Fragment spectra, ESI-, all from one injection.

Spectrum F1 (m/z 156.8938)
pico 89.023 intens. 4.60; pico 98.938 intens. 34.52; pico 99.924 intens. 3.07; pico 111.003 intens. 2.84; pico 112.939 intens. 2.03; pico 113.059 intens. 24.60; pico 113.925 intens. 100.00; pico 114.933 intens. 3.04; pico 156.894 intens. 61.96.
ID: Reads as inorganic or metal-containing ion. (p = 0.80) The spectrum may be mixed. tR 1551 s. Energy setting: 21.5.

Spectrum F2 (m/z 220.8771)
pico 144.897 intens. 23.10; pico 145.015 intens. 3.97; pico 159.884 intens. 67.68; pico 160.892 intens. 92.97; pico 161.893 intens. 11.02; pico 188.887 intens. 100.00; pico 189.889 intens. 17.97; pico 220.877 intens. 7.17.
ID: Reads as inorganic or metal-containing ion. (p = 0.80). tR 1551 s. Energy setting: 21.5.

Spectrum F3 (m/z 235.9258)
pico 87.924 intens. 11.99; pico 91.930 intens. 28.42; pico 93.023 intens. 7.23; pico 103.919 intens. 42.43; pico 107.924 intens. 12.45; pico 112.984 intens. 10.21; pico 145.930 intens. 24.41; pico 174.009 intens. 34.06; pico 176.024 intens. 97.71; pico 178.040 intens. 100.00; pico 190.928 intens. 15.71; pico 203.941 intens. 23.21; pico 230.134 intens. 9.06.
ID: Reads as inorganic or metal-containing ion. (p = 0.80). tR 1551 s. Energy setting: 21.5.

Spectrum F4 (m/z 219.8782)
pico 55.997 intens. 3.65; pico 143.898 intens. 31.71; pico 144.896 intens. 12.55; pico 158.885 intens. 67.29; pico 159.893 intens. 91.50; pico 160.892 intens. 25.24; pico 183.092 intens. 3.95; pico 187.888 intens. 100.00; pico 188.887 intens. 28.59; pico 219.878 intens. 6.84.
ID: Reads as inorganic or metal-containing ion. (p = 0.80). tR 1551 s. Energy setting: 21.5.

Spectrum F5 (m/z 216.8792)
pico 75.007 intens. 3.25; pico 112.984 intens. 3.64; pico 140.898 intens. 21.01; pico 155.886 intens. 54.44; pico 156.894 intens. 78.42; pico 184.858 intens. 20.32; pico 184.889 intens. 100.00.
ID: Reads as inorganic or metal-containing ion. (p = 0.80). tR 1552 s. Energy setting: 21.5.

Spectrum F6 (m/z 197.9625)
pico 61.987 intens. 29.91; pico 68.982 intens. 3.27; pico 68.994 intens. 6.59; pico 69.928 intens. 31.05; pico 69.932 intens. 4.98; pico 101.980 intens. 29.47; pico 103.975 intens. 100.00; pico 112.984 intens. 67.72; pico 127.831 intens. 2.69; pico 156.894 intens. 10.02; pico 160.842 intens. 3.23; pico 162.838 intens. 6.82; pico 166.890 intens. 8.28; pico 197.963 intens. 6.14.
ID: Reads as inorganic or metal-containing ion. (p = 0.80). tR 1552 s. Energy setting: 21.5.

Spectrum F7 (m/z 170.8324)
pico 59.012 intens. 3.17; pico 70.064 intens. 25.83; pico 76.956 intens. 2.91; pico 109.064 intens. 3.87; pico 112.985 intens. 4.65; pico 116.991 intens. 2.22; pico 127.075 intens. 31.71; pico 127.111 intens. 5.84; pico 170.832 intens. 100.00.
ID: Reads as inorganic or metal-containing ion. This scan alone may not settle the call. (p = 0.78) The spectrum may be mixed. tR 1552 s. Energy setting: 21.5.

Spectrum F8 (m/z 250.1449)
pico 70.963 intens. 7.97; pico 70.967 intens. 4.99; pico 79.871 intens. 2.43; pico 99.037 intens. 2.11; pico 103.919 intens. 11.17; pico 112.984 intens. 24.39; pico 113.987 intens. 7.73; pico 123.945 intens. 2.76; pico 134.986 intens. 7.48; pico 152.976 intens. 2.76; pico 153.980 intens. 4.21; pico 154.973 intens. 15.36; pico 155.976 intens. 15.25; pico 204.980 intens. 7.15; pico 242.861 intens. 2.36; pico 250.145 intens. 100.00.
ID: Reads as inorganic or metal-containing ion. (p = 0.80) The spectrum may be mixed. tR 1552 s. Energy setting: 21.5.

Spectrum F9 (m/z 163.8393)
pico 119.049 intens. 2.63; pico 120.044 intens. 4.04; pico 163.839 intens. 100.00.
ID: Reads as inorganic or metal-containing ion. This scan alone may not settle the call. (p = 0.78). tR 1552 s. Energy setting: 21.5.

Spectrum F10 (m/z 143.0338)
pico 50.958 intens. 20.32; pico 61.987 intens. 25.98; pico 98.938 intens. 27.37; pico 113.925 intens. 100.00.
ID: Reads as inorganic or metal-containing ion. This scan alone may not settle the call. (p = 0.78) The spectrum may be mixed. tR 1552 s. Energy setting: 21.5.

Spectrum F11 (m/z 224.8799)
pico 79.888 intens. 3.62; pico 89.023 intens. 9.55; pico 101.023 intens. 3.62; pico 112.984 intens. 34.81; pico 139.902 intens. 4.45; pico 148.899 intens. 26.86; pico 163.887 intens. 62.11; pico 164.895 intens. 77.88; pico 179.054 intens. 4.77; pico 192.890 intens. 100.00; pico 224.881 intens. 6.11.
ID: Reads as inorganic or metal-containing ion. (p = 0.80). tR 1553 s. Energy setting: 21.5.

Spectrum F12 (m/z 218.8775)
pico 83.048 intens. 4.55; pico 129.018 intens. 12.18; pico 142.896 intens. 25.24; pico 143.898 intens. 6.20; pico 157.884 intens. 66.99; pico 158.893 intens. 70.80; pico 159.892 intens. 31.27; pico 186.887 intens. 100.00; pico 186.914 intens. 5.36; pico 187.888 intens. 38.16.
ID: Reads as inorganic or metal-containing ion. (p = 0.80). tR 1553 s. Energy setting: 21.5.

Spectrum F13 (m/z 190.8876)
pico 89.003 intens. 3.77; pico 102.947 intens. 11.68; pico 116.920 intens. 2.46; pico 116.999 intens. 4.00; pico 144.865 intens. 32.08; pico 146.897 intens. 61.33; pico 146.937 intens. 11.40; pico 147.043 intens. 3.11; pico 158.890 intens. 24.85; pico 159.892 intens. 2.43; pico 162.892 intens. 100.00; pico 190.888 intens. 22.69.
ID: Reads as inorganic or metal-containing ion. (p = 0.80) The spectrum may be mixed. tR 1553 s. Energy setting: 21.5.

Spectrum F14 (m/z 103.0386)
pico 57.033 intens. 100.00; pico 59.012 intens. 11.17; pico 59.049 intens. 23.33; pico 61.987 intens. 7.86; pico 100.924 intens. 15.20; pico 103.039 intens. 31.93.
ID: Mass differences fit CO2 to 59.049, CH2O2 to 57.033. tR 1553 s. Energy setting: 21.5.

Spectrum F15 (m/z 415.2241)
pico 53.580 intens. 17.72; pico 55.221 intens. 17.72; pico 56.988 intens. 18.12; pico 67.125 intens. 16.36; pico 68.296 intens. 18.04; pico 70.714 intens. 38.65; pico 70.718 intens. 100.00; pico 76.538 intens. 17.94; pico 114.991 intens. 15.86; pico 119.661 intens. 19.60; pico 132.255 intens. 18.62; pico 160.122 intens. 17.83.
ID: Ion formula probably C23H31N2O5-. Some main peaks are unassigned, so the spectrum may be mixed. tR 1553 s. Energy setting: 21.5.

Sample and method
Organism or sample type: Solanum lycopersicum
Instrument: Thermo Q Exactive Plus Orbitrap
Method: C30 reversed phase, negative mode
Strain: Moneymaker
Treatment: hypoxia (48 h waterlogging)
Extract: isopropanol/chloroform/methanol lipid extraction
Material: roots
Sample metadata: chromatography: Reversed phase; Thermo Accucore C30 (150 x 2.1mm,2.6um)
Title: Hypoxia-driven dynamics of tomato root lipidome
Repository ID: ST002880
